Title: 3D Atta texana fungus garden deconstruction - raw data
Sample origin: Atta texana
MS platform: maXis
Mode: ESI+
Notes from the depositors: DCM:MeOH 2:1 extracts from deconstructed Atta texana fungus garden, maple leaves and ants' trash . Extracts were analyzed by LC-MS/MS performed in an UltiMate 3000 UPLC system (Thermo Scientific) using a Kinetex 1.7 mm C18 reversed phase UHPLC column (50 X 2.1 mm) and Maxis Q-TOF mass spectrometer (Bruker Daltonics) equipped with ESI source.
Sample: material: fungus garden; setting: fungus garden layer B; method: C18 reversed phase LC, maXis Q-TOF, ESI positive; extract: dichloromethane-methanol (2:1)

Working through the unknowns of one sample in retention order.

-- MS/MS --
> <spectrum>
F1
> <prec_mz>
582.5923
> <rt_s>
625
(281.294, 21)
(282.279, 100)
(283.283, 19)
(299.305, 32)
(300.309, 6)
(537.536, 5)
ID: [M+NH4]+ of C36H72N2O2; probably N-[2-(hexadecanoylamino)ethyl]octadecanamide, CCCCCCCCCCCCCCCCCC(=O)NCCNC(=O)CCCCCCCCCCCCCCC or a near isomer. Estimated probability 0.71.
Possible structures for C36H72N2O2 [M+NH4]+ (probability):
  N-[2-(hexadecanoylamino)ethyl]octadecanamide, CCCCCCCCCCCCCCCCCC(=O)NCCNC(=O)CCCCCCCCCCCCCCC (0.71)
  none of these (0.29)
Peak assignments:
  281.294: C18H37N2+
  282.279: C18H36NO+
  299.305: C18H39N2O+
  537.536: C34H69N2O2+ loss of C2H7N

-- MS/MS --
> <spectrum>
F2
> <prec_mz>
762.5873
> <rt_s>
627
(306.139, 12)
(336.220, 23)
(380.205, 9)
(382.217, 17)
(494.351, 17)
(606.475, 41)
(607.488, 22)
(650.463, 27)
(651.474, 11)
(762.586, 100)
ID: No formula scored well. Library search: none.

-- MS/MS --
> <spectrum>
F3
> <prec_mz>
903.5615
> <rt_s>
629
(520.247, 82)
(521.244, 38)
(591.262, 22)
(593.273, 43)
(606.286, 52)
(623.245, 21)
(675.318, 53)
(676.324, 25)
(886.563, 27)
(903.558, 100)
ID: Ion C55H75N4O7+, likely [M+H]+ of C55H74N4O7; structure open. Estimated probability 0.76.
Peak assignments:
  520.247: C34H34NO4+
  521.244: C33H33N2O4+
  591.262: C35H35N4O5+
  593.273: C35H37N4O5+
  606.286: C38H40NO6+
  675.318: C40H43N4O6+
  676.324: C42H46NO7+
  886.563: C55H74N4O6+•
  903.558: C55H75N4O7+ (precursor)

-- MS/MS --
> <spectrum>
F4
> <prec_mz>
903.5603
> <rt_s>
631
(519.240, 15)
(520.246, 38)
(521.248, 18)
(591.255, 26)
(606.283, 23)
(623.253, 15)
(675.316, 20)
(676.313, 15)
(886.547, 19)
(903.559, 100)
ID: Ion C55H75N4O7+, likely [M+H]+ of C55H74N4O7; structure open. Estimated probability 0.76.
Peak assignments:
  606.283: C38H40NO6+
  675.316: C40H43N4O6+
  676.313: C41H44N2O7+•
  903.559: C55H75N4O7+ (precursor)

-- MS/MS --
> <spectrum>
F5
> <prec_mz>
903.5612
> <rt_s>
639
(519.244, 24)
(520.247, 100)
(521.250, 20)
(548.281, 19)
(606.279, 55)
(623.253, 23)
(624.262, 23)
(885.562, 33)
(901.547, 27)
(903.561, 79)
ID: Best ion formula, uncertain: C55H75N4O7+. This scan alone may not settle the call.

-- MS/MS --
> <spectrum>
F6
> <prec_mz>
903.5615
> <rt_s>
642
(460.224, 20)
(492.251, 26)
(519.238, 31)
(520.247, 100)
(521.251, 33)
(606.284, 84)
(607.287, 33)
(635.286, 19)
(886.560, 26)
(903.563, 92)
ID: Ion C55H75N4O7+, likely [M+H]+ of C55H74N4O7; structure open. This scan alone may not settle the call. Estimated probability 0.77.
Peak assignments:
  460.224: C27H30N3O4+
  520.247: C34H34NO4+
  606.284: C38H40NO6+
  635.286: C37H39N4O6+
  886.560: C55H74N4O6+•
  903.563: C55H75N4O7+ (precursor)

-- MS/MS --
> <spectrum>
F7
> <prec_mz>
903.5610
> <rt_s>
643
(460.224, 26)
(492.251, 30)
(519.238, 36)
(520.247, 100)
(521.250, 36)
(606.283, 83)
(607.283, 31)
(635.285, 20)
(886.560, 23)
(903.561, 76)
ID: Ion C55H75N4O7+, likely [M+H]+ of C55H74N4O7; structure open. This scan alone may not settle the call. Estimated probability 0.72.
Peak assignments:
  460.224: C27H30N3O4+
  520.247: C34H34NO4+
  606.283: C38H40NO6+
  635.285: C37H39N4O6+
  886.560: C55H74N4O6+•
  903.561: C55H75N4O7+ (precursor)

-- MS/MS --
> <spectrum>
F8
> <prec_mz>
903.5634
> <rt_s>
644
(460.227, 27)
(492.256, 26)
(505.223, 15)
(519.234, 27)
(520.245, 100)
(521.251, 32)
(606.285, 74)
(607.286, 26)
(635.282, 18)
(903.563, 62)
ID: Best ion formula, uncertain: C55H75N4O7+. This scan alone may not settle the call. Estimated probability 0.70.
Peak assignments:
  460.227: C32H30NO2+
  519.234: C29H33N3O6+•
  606.285: C38H40NO6+

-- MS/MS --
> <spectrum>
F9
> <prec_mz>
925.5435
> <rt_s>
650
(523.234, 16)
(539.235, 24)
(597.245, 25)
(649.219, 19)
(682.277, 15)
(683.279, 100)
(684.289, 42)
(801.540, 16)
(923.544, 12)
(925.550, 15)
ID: Best ion formula, uncertain: C55H74N4NaO7+. Another ion of the same compound would help confirm this.

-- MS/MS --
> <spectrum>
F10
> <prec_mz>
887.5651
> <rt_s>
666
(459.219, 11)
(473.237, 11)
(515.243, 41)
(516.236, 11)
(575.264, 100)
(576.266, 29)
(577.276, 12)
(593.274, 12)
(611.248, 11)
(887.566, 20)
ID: Best ion formula, uncertain: C55H75N4O6+. This scan alone may not settle the call. Estimated probability 0.77.
Peak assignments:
  473.237: C24H33N4O6+
  516.236: C31H34NO6+
  575.264: C35H35N4O4+
  593.274: C35H37N4O5+
  887.566: C55H75N4O6+ (precursor)

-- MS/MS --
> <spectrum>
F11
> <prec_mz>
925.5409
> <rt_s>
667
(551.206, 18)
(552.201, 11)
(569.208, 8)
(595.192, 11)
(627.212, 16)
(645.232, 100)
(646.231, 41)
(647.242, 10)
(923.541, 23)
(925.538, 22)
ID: Ion C55H74N4NaO7+, likely [M+Na]+ of C55H74N4O7; structure open. Class: Tetrapyrroles and derivatives. Another ion of the same compound would help confirm this. Estimated probability 0.74.
Peak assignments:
  627.212: C36H32N2NaO7+
  645.232: C35H34N4NaO7+
  925.538: C55H74N4NaO7+ (precursor)

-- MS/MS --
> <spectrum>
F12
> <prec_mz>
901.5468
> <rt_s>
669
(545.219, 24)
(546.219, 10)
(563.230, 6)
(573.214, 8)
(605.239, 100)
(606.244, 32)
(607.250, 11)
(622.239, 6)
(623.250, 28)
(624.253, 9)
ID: [M+H]+ of C55H72N4O7; a weak lead is C=Cc1c(C)c2cc3nc(c4c5[nH]c(cc6nc(cc1[nH]2)C(C=O)=C6CC)c(C)c5C(=O)C4(O)C(=O)OC)C(CCC(=O)OCC=C(C)CCCC(C)CCCC(C)CCCC(C)C)C3C or something close to it. Class: Tetrapyrroles and derivatives. Estimated probability 0.51.
Possible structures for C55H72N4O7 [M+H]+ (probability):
  C=Cc1c(C)c2cc3nc(c4c5[nH]c(cc6nc(cc1[nH]2)C(C=O)=C6CC)c(C)c5C(=O)C4(O)C(=O)OC)C(CCC(=O)OCC=C(C)CCCC(C)CCCC(C)CCCC(C)C)C3C (0.51)
  none of these (0.49)
Peak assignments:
  545.219: C33H29N4O4+
  563.230: C33H31N4O5+
  573.214: C34H29N4O5+
  605.239: C35H33N4O6+
  623.250: C35H35N4O7+

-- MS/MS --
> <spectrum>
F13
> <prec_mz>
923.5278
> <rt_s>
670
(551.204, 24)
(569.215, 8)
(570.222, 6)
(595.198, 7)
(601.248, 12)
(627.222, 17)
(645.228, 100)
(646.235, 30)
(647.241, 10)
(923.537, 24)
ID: Ion C55H72N4NaO7+, likely [M+Na]+ of C55H72N4O7; structure open. This scan alone may not settle the call. Estimated probability 0.73.
Peak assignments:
  595.198: C34H28N4NaO5+
  601.248: C38H35NO6+•
  627.222: C35H32N4NaO6+
  645.228: C35H34N4NaO7+
  923.537: C55H72N4NaO7+ (precursor)

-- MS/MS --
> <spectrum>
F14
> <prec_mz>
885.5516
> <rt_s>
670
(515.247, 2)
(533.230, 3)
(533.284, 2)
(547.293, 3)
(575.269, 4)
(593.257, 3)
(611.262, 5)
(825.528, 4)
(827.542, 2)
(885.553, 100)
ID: Best ion formula, uncertain: C55H73N4O6+. Class: Tetrapyrroles and derivatives. This scan alone may not settle the call. Estimated probability 0.74.
Possible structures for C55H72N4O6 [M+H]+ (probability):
  C=CC1=C(C)C2=NC1=CC1=NC(=C(CC)C1=CO)C=c1[nH]c3c(c1C)C(=O)C(C(=O)OC)C=3C1=NC(=C2)C(C)C1CCC(=O)OCC=C(C)CCCC(C)CCCC(C)CCCC(C)C (0.09)
  CC=C1c2cc3[nH]c4c(c3C)C(=O)C(C(=O)OC)=c4c3nc(cc4[nH]c(cc(n2)C1C)c(=C(C)O)c4C)C(C)C3CCC(=O)OCC=C(C)CCCC(C)CCCC(C)CCC=C(C)C (0.03)
  none of these (0.88)
Peak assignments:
  515.247: C35H33NO3+•
  533.230: C35H33O5+
  533.284: C40H37O+
  825.528: C53H69N4O4+ loss of C2H4O2
  827.542: C53H71N4O4+ loss of C2H2O2
  885.553: C55H73N4O6+ (precursor)

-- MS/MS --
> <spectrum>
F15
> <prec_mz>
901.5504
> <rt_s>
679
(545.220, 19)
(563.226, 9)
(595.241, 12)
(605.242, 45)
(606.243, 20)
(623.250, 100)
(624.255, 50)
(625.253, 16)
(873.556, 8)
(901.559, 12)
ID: [M+H]+ of C55H72N4O7; a weak lead is C=CC1=C(C)C2=NC1=CC1=NC(=C(CC)C1=CO)C=c1[nH]c3c(c1C)C(=O)C(O)(C(=O)OC)C=3C1=NC(=C2)C(C)C1CCC(=O)OCC=C(C)CCCC(C)CCCC(C)CCCC(C)C or something close to it. Estimated probability 0.57.
Possible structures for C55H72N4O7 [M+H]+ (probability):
  C=CC1=C(C)C2=NC1=CC1=NC(=C(CC)C1=CO)C=c1[nH]c3c(c1C)C(=O)C(O)(C(=O)OC)C=3C1=NC(=C2)C(C)C1CCC(=O)OCC=C(C)CCCC(C)CCCC(C)CCCC(C)C (0.57)
  none of these (0.43)
Peak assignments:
  545.220: C33H29N4O4+
  563.226: C33H31N4O5+
  595.241: C35H35N2O7+
  605.242: C35H33N4O6+
  623.250: C35H35N4O7+
  873.556: C54H73N4O6+ loss of CO
